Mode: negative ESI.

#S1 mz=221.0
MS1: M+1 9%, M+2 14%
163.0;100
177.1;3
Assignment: The ion is C8H5Cl2O3-. What was isolated is the M+2 isotope of that ion. Retention time: 43.9 min. Collision energy 35.

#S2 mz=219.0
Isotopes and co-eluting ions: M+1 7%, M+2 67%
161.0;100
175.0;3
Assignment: Ion formula probably C8H5Cl2O3-. This scan alone may not settle the call. Retention time: 43.9 min. Collision energy 35.

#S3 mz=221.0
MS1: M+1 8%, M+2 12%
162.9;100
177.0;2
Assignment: The ion is C8H5Cl2O3-. What was isolated is the M+2 isotope of that ion. Retention time: 43.9 min. Collision energy 35.

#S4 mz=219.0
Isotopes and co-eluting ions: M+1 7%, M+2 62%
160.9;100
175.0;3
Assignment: The ion is C8H5Cl2O3-. This scan alone may not settle the call. Retention time: 43.9 min. Collision energy 35.

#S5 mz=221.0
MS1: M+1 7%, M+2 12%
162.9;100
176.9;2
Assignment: Ion formula probably C8H5Cl2O3-. What was isolated is the M+2 isotope of that ion. Retention time: 43.9 min. Collision energy 35.

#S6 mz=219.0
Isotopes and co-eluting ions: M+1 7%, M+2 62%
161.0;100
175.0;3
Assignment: Ion formula probably C8H5Cl2O3-. Retention time: 43.9 min. Collision energy 35.

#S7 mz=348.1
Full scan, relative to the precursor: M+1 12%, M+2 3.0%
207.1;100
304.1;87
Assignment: Tentatively Ampicillin, CC1(C)SC2C(NC(=O)C(N)c3ccccc3)C(=O)N2C1C(=O)O or a related isomer (C16H19N3O4S, [M-H]-). This scan alone may not settle the call. Confidence 0.56. Retention time: 44.0 min. Collision energy 35.
Chance of each structure for C16H19N3O4S [M-H]-: Ampicillin, CC1(C)SC2C(NC(=O)C(N)c3ccccc3)C(=O)N2C1C(=O)O: 0.56; CC1(C)SC2CN(NC(=O)Cc3ccccc3)C(=O)N2C1C(=O)O: 0.06; Penicillin T, CC1(C)SC2C(NC(=O)Cc3ccc(N)cc3)C(=O)N2C1C(=O)O: 0.06; cephradine, CC1=C(C(=O)O)N2C(=O)C(NC(=O)C(N)C3=CCC=CC3)C2SC1: 0.04; not listed: 0.28

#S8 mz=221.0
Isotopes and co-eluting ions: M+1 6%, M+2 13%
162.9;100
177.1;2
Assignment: The ion is C8H5Cl2O3-. What was isolated is the M+2 isotope of that ion. Retention time: 44.0 min. Collision energy 35.

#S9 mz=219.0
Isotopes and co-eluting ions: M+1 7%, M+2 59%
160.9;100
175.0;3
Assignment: The ion is C8H5Cl2O3-. This scan alone may not settle the call. Retention time: 44.0 min. Collision energy 35.

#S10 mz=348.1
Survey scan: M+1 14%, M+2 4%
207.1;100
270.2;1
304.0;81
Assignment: Tentatively Ampicillin, CC1(C)SC2C(NC(=O)C(N)c3ccccc3)C(=O)N2C1C(=O)O or a related isomer (C16H19N3O4S, [M-H]-). This scan alone may not settle the call. Confidence 0.56. Retention time: 44.0 min. Collision energy 35.
Chance of each structure for C16H19N3O4S [M-H]-: Ampicillin, CC1(C)SC2C(NC(=O)C(N)c3ccccc3)C(=O)N2C1C(=O)O: 0.56; CC1(C)SC2CN(NC(=O)Cc3ccccc3)C(=O)N2C1C(=O)O: 0.06; Penicillin T, CC1(C)SC2C(NC(=O)Cc3ccc(N)cc3)C(=O)N2C1C(=O)O: 0.06; cephradine, CC1=C(C(=O)O)N2C(=O)C(NC(=O)C(N)C3=CCC=CC3)C2SC1: 0.04; not listed: 0.28

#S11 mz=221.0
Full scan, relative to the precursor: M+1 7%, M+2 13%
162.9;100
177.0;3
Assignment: Reads as inorganic or metal-containing ion. This scan alone may not settle the call. Confidence 0.78. Retention time: 44.0 min. Collision energy 35.

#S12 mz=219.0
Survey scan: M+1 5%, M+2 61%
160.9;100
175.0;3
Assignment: Tentatively 2,4-Dichlorophenoxyacetic acid, O=C(O)COc1ccc(Cl)cc1Cl (C8H6Cl2O3, [M-H]-). Retention time: 44.0 min. Collision energy 35.

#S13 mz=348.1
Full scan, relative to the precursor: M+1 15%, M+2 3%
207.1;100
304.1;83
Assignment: Tentatively Ampicillin, CC1(C)SC2C(NC(=O)C(N)c3ccccc3)C(=O)N2C1C(=O)O or a related isomer (C16H19N3O4S, [M-H]-). This scan alone may not settle the call. Confidence 0.56. Retention time: 44.0 min. Collision energy 35.
Chance of each structure for C16H19N3O4S [M-H]-: Ampicillin, CC1(C)SC2C(NC(=O)C(N)c3ccccc3)C(=O)N2C1C(=O)O: 0.56; CC1(C)SC2CN(NC(=O)Cc3ccccc3)C(=O)N2C1C(=O)O: 0.06; Penicillin T, CC1(C)SC2C(NC(=O)Cc3ccc(N)cc3)C(=O)N2C1C(=O)O: 0.06; cephradine, CC1=C(C(=O)O)N2C(=O)C(NC(=O)C(N)C3=CCC=CC3)C2SC1: 0.04; not listed: 0.28

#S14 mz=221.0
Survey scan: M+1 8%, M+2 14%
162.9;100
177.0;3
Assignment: Ion formula probably C8H5Cl2O3-. What was isolated is the M+2 isotope of that ion. Retention time: 44.0 min. Collision energy 35.

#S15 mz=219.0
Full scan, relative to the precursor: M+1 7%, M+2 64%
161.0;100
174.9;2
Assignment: The ion is C8H5Cl2O3-. This scan alone may not settle the call. Retention time: 44.0 min. Collision energy 35.

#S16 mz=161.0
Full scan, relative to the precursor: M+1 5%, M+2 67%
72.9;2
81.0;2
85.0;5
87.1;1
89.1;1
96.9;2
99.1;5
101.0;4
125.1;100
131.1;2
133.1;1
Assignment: Ion formula probably C6H3Cl2O-. This scan alone may not settle the call. Retention time: 44.0 min. Collision energy 35.

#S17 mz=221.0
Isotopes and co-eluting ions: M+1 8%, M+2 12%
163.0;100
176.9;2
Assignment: The ion is C8H5Cl2O3-. What was isolated is the M+2 isotope of that ion. Retention time: 44.1 min. Collision energy 35.

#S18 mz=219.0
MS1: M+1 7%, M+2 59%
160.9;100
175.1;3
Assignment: The ion is C8H5Cl2O3-. This scan alone may not settle the call. Retention time: 44.1 min. Collision energy 35.

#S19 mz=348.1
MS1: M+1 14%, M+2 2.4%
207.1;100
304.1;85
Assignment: Tentatively Ampicillin, CC1(C)SC2C(NC(=O)C(N)c3ccccc3)C(=O)N2C1C(=O)O or a related isomer (C16H19N3O4S, [M-H]-). This scan alone may not settle the call. Confidence 0.56. Retention time: 44.1 min. Collision energy 35.
Chance of each structure for C16H19N3O4S [M-H]-: Ampicillin, CC1(C)SC2C(NC(=O)C(N)c3ccccc3)C(=O)N2C1C(=O)O: 0.56; CC1(C)SC2CN(NC(=O)Cc3ccccc3)C(=O)N2C1C(=O)O: 0.06; Penicillin T, CC1(C)SC2C(NC(=O)Cc3ccc(N)cc3)C(=O)N2C1C(=O)O: 0.06; cephradine, CC1=C(C(=O)O)N2C(=O)C(NC(=O)C(N)C3=CCC=CC3)C2SC1: 0.04; not listed: 0.28

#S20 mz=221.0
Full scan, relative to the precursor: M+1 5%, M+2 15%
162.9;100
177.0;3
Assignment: The ion is C8H5Cl2O3-. What was isolated is the M+2 isotope of that ion. Retention time: 44.1 min. Collision energy 35.

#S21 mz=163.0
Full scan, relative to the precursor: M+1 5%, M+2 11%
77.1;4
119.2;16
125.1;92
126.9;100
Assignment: Ion formula probably C6H3Cl2O-. What was isolated is the M+2 isotope of that ion. Retention time: 44.1 min. Collision energy 35.

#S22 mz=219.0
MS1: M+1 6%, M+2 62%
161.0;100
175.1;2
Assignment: The ion is C8H5Cl2O3-. This scan alone may not settle the call. Retention time: 44.1 min. Collision energy 35.

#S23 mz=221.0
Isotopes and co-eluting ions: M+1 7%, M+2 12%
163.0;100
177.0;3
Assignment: The ion is C8H5Cl2O3-. What was isolated is the M+2 isotope of that ion. Retention time: 44.1 min. Collision energy 35.

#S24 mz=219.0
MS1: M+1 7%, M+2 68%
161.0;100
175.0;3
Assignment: Tentatively 2,4-Dichlorophenoxyacetic acid, O=C(O)COc1ccc(Cl)cc1Cl (C8H6Cl2O3, [M-H]-). Confidence 0.65. Retention time: 44.1 min. Collision energy 35.
Chance of each structure for C8H6Cl2O3 [M-H]-: 2,4-Dichlorophenoxyacetic acid, O=C(O)COc1ccc(Cl)cc1Cl: 0.65; not listed: 0.35

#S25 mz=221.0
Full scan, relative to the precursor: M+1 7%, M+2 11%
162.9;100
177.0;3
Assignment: The ion is C8H5Cl2O3-. What was isolated is the M+2 isotope of that ion. Retention time: 44.1 min. Collision energy 35.

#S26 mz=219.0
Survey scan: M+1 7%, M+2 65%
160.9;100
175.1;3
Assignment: The ion is C8H5Cl2O3-. This scan alone may not settle the call. Retention time: 44.2 min. Collision energy 35.

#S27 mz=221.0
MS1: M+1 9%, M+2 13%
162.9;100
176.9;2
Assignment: Reads as inorganic or metal-containing ion. This scan alone may not settle the call. Confidence 0.78. Retention time: 44.2 min. Collision energy 35.

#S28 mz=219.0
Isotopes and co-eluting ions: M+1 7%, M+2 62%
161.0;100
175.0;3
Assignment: The ion is C8H5Cl2O3-. This scan alone may not settle the call. Retention time: 44.2 min. Collision energy 35.

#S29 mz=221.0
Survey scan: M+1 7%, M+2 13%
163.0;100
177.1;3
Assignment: The ion is C8H5Cl2O3-. What was isolated is the M+2 isotope of that ion. Retention time: 44.2 min. Collision energy 35.

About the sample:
Listed for the study as a whole: Jatropha curcas, blank sample
Acquired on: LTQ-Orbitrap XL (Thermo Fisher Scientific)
Sample metadata: organism: Jatropha curcas; dev stage: stage 1 (female flower-buds); tissue: fruit; isolate: KDRI2022_SE15_JC0001
Data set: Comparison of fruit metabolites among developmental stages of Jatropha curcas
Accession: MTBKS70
